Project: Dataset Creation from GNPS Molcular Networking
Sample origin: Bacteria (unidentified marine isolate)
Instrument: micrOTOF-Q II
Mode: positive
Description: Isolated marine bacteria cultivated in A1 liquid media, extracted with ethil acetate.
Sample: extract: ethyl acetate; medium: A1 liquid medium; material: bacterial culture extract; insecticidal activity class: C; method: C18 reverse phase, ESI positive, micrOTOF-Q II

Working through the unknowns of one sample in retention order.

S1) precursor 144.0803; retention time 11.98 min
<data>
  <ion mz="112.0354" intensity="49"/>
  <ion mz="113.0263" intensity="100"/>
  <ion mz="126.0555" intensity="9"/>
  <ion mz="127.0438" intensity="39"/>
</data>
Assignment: Tentative composition C10H10N+.

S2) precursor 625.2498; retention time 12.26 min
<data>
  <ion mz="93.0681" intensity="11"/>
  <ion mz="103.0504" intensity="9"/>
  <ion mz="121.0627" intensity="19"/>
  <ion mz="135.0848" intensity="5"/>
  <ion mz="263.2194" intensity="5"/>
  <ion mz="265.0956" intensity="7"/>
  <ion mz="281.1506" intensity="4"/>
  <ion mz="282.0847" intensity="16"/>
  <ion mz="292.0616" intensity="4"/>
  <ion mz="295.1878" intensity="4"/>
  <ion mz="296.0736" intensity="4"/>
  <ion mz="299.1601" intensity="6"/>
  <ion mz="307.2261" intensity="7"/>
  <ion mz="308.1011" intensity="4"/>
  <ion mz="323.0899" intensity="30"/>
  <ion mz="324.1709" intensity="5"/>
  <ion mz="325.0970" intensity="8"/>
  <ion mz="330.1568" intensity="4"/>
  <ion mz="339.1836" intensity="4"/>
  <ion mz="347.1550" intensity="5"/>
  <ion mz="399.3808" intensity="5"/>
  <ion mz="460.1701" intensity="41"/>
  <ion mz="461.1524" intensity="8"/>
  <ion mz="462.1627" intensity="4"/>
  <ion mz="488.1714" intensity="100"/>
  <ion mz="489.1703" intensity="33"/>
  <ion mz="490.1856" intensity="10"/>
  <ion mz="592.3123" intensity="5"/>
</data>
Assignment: Likely formula C36H36N2O8 ([M+H]+, ion C36H37N2O8+). A better scan would help confirm this. Estimated probability 0.83.
Peak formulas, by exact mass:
- 93.0681 = C7H9+
- 103.0504 = C3H7N2O2+
- 121.0627 = C8H9O+
- 265.0956 = C16H13N2O2+
- 296.0736 = C13H14NO7+
- 323.0899 = C19H15O5+
- 324.1709 = C24H22N+
- 339.1836 = C24H23N2+
- 462.1627 = C30H24NO4+
- 488.1714 = C28H26NO7+
- 489.1703 = C32H25O5+
- 490.1856 = C28H28NO7+
Ranked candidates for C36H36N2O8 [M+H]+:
- Cannabisin D, COc1cc(C2c3cc(O)c(OC)cc3C=C(C(=O)NCCc3ccc(O)cc3)C2C(=O)NCCc2ccc(O)cc2)ccc1O: 9%
- COc1cc(C2c3cc(O)c(OC)cc3C(=CC(=O)NCCc3ccc(O)cc3)C2C(=O)NCCc2ccc(O)cc2)ccc1O: 4%
- Grossamide or its isomer, COc1cc(C2Oc3c(OC)cc(C=CC(=O)NCCc4ccc(O)cc4)cc3C2C(=O)NCCc2ccc(O)cc2)ccc1O: 3%
- COc1cc(C=C(C(=O)NCCc2ccc(O)cc2)C(=Cc2ccc(O)c(OC)c2)C(=O)NCCc2ccc(O)cc2)ccc1O: 3%
- not listed: 81%

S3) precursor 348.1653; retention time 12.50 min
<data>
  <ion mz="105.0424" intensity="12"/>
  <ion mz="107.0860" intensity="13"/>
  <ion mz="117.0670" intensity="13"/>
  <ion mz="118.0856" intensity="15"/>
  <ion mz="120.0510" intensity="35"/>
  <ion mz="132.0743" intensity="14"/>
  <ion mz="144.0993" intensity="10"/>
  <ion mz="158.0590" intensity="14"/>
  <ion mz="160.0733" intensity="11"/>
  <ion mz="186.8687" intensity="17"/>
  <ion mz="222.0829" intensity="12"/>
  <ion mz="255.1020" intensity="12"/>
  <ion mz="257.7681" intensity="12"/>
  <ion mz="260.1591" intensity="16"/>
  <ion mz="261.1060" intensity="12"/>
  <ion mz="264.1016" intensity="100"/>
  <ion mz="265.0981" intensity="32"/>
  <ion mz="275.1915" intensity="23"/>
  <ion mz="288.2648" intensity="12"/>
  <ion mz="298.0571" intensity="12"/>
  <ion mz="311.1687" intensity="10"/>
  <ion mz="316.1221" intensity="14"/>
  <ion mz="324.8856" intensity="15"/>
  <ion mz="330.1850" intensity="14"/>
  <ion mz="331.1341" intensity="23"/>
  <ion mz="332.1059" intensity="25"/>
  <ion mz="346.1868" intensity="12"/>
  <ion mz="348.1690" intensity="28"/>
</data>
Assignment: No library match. No confident formula. Mass differences fit NH3 to 331.1341. Low-mass fragments fit 118.0856 C5H12NO2+, 107.0860 C8H11+.
